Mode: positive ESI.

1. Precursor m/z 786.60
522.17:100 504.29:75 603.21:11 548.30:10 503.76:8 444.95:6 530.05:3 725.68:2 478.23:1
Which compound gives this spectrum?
Ion formula probably C44H85NO8P+. Retention time: 25.8 min.

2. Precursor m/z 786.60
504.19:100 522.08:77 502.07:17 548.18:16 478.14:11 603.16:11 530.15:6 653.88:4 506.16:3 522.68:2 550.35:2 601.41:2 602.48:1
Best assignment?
Ion formula probably C44H85NO8P+. This scan alone may not settle the call. Retention time: 26.1 min.

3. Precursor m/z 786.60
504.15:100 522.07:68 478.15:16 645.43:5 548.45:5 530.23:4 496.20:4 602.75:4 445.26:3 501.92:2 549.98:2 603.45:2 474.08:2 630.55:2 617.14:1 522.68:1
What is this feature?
Ion formula probably C44H85NO8P+. Retention time: 26.0 min.

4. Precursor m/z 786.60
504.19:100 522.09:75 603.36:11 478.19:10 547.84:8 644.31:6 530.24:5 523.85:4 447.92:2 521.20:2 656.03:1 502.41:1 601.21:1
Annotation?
Ion formula probably C44H85NO8P+. This scan alone may not settle the call. Retention time: 26.0 min.

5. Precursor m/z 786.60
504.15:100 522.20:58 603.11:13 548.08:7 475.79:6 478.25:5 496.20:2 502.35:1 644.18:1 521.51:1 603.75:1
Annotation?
Ion formula probably C44H85NO8P+. This scan alone may not settle the call. Retention time: 25.9 min.

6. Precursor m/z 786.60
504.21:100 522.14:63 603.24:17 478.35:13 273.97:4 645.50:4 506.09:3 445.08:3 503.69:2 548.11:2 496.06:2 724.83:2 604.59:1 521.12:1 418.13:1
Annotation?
Ion formula probably C44H85NO8P+. This scan alone may not settle the call. Retention time: 26.0 min.

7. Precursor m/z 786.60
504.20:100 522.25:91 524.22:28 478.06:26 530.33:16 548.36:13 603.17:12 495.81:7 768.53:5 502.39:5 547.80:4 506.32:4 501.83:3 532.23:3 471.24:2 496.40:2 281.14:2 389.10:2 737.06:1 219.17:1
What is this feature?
Ion formula probably C44H85NO8P+. This scan alone may not settle the call. Retention time: 26.2 min.

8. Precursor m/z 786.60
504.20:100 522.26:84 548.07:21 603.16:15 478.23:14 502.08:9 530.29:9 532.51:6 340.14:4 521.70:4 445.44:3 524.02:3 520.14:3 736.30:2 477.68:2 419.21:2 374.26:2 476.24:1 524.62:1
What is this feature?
Ion formula probably C44H85NO8P+. This scan alone may not settle the call. Retention time: 26.1 min.

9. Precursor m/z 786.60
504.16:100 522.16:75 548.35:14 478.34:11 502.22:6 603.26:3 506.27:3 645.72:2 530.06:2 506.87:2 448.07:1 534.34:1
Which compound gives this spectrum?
Ion formula probably C44H85NO8P+. Retention time: 26.0 min.

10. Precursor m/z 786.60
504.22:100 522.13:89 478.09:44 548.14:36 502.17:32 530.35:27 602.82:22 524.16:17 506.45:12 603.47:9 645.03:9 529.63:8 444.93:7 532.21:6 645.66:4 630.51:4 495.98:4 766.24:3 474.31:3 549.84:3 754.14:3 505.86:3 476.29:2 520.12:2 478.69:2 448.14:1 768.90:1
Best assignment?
Ion formula probably C44H85NO8P+. Retention time: 26.2 min.

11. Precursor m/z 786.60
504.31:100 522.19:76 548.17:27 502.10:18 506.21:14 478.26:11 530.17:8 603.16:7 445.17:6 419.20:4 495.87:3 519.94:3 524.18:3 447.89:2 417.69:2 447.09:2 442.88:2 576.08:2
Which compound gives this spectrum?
Ion formula probably C44H85NO8P+. This scan alone may not settle the call. Retention time: 26.1 min.

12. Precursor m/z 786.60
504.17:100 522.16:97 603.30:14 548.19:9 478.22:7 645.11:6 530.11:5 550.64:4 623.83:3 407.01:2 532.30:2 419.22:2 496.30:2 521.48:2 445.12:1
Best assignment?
Ion formula probably C44H85NO8P+. Retention time: 25.9 min.

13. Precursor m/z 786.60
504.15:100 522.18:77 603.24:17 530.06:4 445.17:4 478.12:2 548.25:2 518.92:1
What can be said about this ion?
Ion formula probably C44H85NO8P+. Retention time: 25.7 min.

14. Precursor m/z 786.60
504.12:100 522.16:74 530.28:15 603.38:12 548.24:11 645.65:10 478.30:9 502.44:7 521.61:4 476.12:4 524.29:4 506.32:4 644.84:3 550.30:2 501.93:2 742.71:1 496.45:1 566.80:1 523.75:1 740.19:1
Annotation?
Ion formula probably C44H85NO8P+. This scan alone may not settle the call. Retention time: 26.1 min.

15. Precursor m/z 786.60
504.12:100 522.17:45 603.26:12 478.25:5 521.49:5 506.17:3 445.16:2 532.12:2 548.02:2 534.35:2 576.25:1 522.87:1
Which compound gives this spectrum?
Ion formula probably C44H85NO8P+. This scan alone may not settle the call. Retention time: 26.0 min.

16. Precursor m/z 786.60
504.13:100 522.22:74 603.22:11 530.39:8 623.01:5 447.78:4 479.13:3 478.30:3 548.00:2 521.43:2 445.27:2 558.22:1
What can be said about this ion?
Ion formula probably C44H85NO8P+. This scan alone may not settle the call. Retention time: 25.9 min.

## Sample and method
Organism: Homo sapiens
Preparation in this study: Lipid extraction from cultured fibroblasts; lipidomics by LC-MS.
Run details: treatment: mock infection; material: fibroblast cells
Data set: MetaboLights MTBLS652 - GNPS Infection-Induced Peroxisome Biogenesis Is a Metabolic Strategy for Herpesvirus Replication
Accession: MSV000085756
